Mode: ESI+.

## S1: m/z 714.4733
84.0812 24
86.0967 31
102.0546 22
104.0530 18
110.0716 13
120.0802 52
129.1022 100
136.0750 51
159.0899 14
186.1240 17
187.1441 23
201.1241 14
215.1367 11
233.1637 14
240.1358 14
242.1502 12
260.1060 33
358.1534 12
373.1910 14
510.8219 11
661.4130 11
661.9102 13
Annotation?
By mass alone: 136.0750 C8H10NO+, 129.1022 C6H13N2O+, 120.0802 C8H10N+, 102.0546 C4H8NO2+, 86.0967 C5H12N+, 84.0812 C5H10N+. Commonly read as 136.0750 (tyrosine immonium), 120.0802 (phenylalanine immonium), 86.0967 (leucine or isoleucine immonium), though other structures fit. Eluted at 3.9 min.

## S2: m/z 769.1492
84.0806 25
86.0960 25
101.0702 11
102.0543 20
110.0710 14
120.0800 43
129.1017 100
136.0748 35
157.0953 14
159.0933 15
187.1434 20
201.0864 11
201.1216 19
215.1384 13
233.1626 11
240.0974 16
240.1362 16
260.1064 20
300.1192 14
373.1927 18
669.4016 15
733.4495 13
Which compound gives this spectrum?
By mass alone: 129.1017 C6H13N2O+, 120.0800 C8H10N+, 110.0710 C5H8N3+, 102.0543 C4H8NO2+, 101.0702 C4H9N2O+, 86.0960 C5H12N+, 84.0806 C5H10N+. Commonly read as 120.0800 (phenylalanine immonium), 86.0960 (leucine or isoleucine immonium), 84.0806 (lysine or pipecolate immonium), though other structures fit. Eluted at 4.0 min.

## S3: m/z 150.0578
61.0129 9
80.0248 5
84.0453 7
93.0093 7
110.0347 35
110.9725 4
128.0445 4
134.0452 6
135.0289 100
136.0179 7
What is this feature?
Composition C5H12NO2S+; not identified further. A better scan would help confirm this. Much of the strong signal is not assigned to this ion. Eluted at 0.3 min.

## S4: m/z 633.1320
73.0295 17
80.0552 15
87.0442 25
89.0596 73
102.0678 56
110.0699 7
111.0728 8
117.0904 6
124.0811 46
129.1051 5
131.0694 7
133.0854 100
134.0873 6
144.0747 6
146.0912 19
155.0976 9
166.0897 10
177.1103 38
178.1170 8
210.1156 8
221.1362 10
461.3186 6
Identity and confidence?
By mass alone: 133.0854 C6H13O3+, 117.0904 C6H13O2+, 89.0596 C4H9O2+, 87.0442 C4H7O2+. Commonly read as 133.0854 (polyethylene glycol unit), 89.0596 (polyethylene glycol unit), though other structures fit. Eluted at 4.6 min.

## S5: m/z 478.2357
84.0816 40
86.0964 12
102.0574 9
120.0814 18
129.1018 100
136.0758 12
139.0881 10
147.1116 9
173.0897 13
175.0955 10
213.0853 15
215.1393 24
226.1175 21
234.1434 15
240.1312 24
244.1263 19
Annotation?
By mass alone: 136.0758 C8H10NO+, 129.1018 C6H13N2O+, 86.0964 C5H12N+. Eluted at 3.0 min.

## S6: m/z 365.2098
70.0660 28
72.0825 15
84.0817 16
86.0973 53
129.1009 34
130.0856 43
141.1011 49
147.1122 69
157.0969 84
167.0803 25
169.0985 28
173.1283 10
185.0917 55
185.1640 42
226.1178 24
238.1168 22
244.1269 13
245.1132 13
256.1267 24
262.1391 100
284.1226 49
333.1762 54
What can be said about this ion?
By mass alone: 173.1283 C8H17N2O2+, 157.0969 C7H13N2O2+, 147.1122 C6H15N2O2+, 130.0856 C6H12NO2+. Eluted at 0.8 min.

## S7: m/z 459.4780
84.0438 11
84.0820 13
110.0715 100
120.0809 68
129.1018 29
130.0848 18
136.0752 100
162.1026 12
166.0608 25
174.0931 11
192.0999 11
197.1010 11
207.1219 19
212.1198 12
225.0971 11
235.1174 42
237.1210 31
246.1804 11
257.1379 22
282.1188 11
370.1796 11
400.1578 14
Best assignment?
By mass alone: 136.0752 C8H10NO+, 129.1018 C6H13N2O+, 120.0809 C8H10N+, 84.0438 C4H6NO+. Commonly read as 136.0752 (tyrosine immonium), 120.0809 (phenylalanine immonium), though other structures fit. Eluted at 3.3 min.

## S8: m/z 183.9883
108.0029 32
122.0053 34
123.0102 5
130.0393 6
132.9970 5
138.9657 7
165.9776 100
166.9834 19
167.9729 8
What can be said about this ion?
Tentatively 2-hydroxysulfanyl-1,3-benzothiazole, OSc1nc2ccccc2s1 (C7H5NOS2, [M+H]+). Estimated probability 0.60. Eluted at 4.0 min.
Candidates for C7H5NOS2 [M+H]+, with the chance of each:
  2-hydroxysulfanyl-1,3-benzothiazole, OSc1nc2ccccc2s1: 0.60
  not listed: 0.40
Peaks:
  m/z 165.9776 C7H4NS2+ (loss of H2O)
  m/z 122.0053 C6H4NS+ (loss of CH2OS)
  m/z 108.0029 C6H4S+•

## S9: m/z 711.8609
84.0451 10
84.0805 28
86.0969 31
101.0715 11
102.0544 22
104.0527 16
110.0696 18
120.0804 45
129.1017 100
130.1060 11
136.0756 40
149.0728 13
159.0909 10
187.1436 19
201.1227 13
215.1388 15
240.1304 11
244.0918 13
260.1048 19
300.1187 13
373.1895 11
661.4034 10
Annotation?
By mass alone: 159.0909 C10H11N2+, 136.0756 C8H10NO+, 129.1017 C6H13N2O+, 120.0804 C8H10N+, 102.0544 C4H8NO2+, 84.0805 C5H10N+. Commonly read as 136.0756 (tyrosine immonium), 120.0804 (phenylalanine immonium), 84.0805 (lysine or pipecolate immonium), though other structures fit. Eluted at 3.9 min.

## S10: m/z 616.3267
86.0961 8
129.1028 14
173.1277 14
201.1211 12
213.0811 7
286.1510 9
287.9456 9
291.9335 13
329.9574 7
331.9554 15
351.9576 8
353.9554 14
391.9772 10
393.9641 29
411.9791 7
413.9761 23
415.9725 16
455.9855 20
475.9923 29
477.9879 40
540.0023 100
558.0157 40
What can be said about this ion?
By mass alone: 173.1277 C8H17N2O2+, 86.0961 C5H12N+. Eluted at 3.5 min.

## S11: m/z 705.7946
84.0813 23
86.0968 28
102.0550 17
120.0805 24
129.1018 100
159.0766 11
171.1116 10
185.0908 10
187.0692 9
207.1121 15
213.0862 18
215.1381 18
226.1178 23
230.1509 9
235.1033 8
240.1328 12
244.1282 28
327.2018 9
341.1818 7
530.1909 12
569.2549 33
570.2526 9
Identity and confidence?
By mass alone: 129.1018 C6H13N2O+, 120.0805 C8H10N+, 102.0550 C4H8NO2+, 86.0968 C5H12N+. Commonly read as 120.0805 (phenylalanine immonium), 86.0968 (leucine or isoleucine immonium), though other structures fit. Eluted at 3.0 min.

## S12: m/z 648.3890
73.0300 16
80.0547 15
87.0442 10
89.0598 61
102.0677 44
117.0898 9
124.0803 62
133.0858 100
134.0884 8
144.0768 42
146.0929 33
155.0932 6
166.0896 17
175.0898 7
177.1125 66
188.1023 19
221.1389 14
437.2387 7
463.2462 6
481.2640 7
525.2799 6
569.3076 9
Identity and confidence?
By mass alone: 133.0858 C6H13O3+, 89.0598 C4H9O2+, 87.0442 C4H7O2+. Commonly read as 133.0858 (polyethylene glycol unit), 89.0598 (polyethylene glycol unit), though other structures fit. Eluted at 4.6 min.

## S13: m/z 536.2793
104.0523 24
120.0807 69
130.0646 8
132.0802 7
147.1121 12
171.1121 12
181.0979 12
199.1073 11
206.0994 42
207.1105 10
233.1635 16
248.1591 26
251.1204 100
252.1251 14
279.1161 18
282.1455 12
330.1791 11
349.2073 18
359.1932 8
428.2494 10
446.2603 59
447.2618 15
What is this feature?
By mass alone: 171.1121 C8H15N2O2+, 147.1121 C6H15N2O2+, 132.0802 C9H10N+, 130.0646 C9H8N+, 120.0807 C8H10N+. Commonly read as 120.0807 (phenylalanine immonium), though other structures fit. Eluted at 3.7 min.

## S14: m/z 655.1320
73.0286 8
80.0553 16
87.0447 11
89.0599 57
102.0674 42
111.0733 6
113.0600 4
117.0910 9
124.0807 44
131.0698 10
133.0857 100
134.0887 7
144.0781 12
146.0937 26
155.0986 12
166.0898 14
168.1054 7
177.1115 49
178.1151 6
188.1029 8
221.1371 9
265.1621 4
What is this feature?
By mass alone: 133.0857 C6H13O3+, 131.0698 C6H11O3+, 117.0910 C6H13O2+, 89.0599 C4H9O2+, 73.0286 C3H5O2+. Commonly read as 133.0857 (polyethylene glycol unit), 89.0599 (polyethylene glycol unit), though other structures fit. Eluted at 4.6 min.

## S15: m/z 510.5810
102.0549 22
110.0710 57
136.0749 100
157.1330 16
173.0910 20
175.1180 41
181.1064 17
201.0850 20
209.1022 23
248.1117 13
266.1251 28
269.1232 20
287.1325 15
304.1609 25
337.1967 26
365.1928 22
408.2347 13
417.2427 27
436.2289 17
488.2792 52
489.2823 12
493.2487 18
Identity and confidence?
By mass alone: 173.0910 C7H13N2O3+, 157.1330 C8H17N2O+, 110.0710 C5H8N3+, 102.0549 C4H8NO2+. Commonly read as 110.0710 (histidine immonium), though other structures fit. Eluted at 2.7 min.

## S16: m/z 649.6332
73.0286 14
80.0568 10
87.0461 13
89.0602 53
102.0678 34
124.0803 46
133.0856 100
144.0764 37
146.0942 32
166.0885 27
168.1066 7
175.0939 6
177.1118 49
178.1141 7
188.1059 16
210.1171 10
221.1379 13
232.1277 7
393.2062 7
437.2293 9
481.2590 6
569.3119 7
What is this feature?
By mass alone: 144.0764 C5H10N3O2+, 133.0856 C6H13O3+, 73.0286 C3H5O2+. Commonly read as 133.0856 (polyethylene glycol unit), though other structures fit. Eluted at 4.6 min.

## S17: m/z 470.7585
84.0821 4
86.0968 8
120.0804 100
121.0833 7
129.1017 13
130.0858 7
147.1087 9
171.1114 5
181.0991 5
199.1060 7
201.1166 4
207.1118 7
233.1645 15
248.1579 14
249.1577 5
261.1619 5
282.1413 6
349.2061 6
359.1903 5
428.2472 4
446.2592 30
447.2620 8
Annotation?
By mass alone: 130.0858 C6H12NO2+, 129.1017 C6H13N2O+, 120.0804 C8H10N+, 86.0968 C5H12N+. Commonly read as 120.0804 (phenylalanine immonium), though other structures fit. Eluted at 3.4 min.

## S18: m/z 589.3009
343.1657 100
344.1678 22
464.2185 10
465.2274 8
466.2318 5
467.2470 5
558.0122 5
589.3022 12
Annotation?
Tentatively C=CC1=C(C)C(CC2=NC(=Cc3[nH]c(CC4NC(=O)C(C)=C4CC)c(C)c3CCC(=O)O)C(CCC(=O)O)=C2C)NC1=O (C33H40N4O6, [M+H]+). Class: Tetrapyrroles and derivatives. Estimated probability 0.58. Eluted at 4.1 min.
Candidates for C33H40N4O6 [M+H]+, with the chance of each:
  C=CC1=C(C)C(CC2=NC(=Cc3[nH]c(CC4NC(=O)C(C)=C4CC)c(C)c3CCC(=O)O)C(CCC(=O)O)=C2C)NC1=O: 0.58
  not listed: 0.42
Peaks:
  m/z 589.3022 precursor
  m/z 466.2318 C26H32N3O5+
  m/z 465.2274 C28H33O6+
  m/z 343.1657 C22H21N3O+•

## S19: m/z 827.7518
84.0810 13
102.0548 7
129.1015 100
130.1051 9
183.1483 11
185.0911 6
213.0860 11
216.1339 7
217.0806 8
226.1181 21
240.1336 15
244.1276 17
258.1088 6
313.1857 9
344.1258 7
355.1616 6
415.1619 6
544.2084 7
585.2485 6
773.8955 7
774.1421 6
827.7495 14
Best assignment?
By mass alone: 129.1015 C6H13N2O+, 102.0548 C4H8NO2+, 84.0810 C5H10N+. Eluted at 2.9 min.

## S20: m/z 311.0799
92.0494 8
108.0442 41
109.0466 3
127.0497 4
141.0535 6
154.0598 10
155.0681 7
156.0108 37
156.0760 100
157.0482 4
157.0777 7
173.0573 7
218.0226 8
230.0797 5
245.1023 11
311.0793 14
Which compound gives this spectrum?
[M+H]+ of C12H14N4O4S, probably Sulfadimethoxine, COc1cc(NS(=O)(=O)c2ccc(N)cc2)nc(OC)n1. Class: Benzene and substituted derivatives. Estimated probability 0.79. Eluted at 3.8 min.
Candidates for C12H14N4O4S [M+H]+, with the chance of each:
  Sulfadimethoxine, COc1cc(NS(=O)(=O)c2ccc(N)cc2)nc(OC)n1: 0.79
  sulphamoprine, COc1cc(OC)nc(NS(=O)(=O)c2ccc(N)cc2)n1: 0.09
  Sulfadoxine, COc1ncnc(NS(=O)(=O)c2ccc(N)cc2)c1OC: 0.05
  not listed: 0.07
Peaks:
  m/z 311.0793 precursor
  m/z 245.1023 C12H13N4O2+ (loss of H2O2S)
  m/z 218.0226 C6H8N3O4S+ (*S(=O)(=O)Nc1cc(OC)nc(OC)n1)
  m/z 156.0760 C6H10N3O2+ (*Nc1cc(OC)nc(OC)n1)
  m/z 156.0108 C6H6NO2S+ (*S(=O)(=O)c1ccc(N)cc1)
  m/z 154.0598 C6H8N3O2+ (*Nc1cc(OC)nc(OC)n1)
  m/z 141.0535 C7H9O3+
  m/z 108.0442 C6H6NO+
  m/z 92.0494 C6H6N+ (*c1ccc(N)cc1)

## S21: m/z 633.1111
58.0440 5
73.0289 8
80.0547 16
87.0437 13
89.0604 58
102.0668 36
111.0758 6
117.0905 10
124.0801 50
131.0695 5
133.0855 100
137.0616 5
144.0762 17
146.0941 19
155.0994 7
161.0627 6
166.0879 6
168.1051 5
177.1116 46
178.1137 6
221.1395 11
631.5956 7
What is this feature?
By mass alone: 144.0762 C5H10N3O2+, 133.0855 C6H13O3+, 117.0905 C6H13O2+, 87.0437 C4H7O2+. Commonly read as 133.0855 (polyethylene glycol unit), though other structures fit. Eluted at 4.6 min.

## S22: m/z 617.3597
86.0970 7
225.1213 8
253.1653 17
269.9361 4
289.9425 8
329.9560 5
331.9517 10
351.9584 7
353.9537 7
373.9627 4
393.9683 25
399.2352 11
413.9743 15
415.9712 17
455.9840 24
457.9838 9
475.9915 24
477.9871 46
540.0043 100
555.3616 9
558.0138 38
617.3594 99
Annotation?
Likely formula C26H48N8O9 ([M+H]+, ion C26H49N8O9+). Much of the strong signal is not assigned to this ion. Eluted at 2.8 min.

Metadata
Organism: Homo sapiens
MS platform: impact
Clinical group: inflammatory bowel disease
Material: intestinal biopsy
